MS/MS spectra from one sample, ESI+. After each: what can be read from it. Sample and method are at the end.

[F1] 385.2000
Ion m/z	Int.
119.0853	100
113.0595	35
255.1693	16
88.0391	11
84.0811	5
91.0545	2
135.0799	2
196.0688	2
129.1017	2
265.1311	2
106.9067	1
Likely formula C23H28O5 ([M+H]+, ion C23H29O5+). Likely class: Benzene and substituted derivatives. A better scan would help confirm this. Retention time: 4.8 min.
Peak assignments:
- 113.0595 C6H9O2+
- 119.0853 C9H11+
Ranked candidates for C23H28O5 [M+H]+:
- C=C(C)C(=O)OCCOc1ccc(C(C)(C)c2ccc(OCCO)cc2)cc1 (in silico), p=0.15
- not listed, p=0.85

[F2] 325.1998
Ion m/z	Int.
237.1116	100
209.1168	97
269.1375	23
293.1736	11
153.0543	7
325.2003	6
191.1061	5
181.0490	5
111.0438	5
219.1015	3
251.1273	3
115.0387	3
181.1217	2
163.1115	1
Likely formula C18H28O5 ([M+H]+, ion C18H29O5+). Retention time: 4.9 min.
Peak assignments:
- 111.0438 C6H7O2+
- 153.0543 C8H9O3+
- 181.0490 C9H9O4+
- 191.1061 C12H15O2+
- 209.1168 C12H17O3+
- 237.1116 C13H17O4+ loss of C5H12O
- 269.1375 C14H21O5+ loss of C4H8
- 293.1736 C17H25O4+ loss of CH4O
- 325.2003 C18H29O5+ precursor

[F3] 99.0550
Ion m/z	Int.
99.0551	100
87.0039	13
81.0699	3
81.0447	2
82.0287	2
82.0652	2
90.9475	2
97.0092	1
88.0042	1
Likely formula C4H6N2O ([M+H]+, ion C4H7N2O+). Retention time: 4.9 min.

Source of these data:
Organism or sample type: Homo sapiens
MS platform: Q Exactive
Material: tooth powder
Clinical group: no disease reported
Extract: methanol-water (1:1)
Method: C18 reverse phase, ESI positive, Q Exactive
Project: phase2 1000 teeth
MassIVE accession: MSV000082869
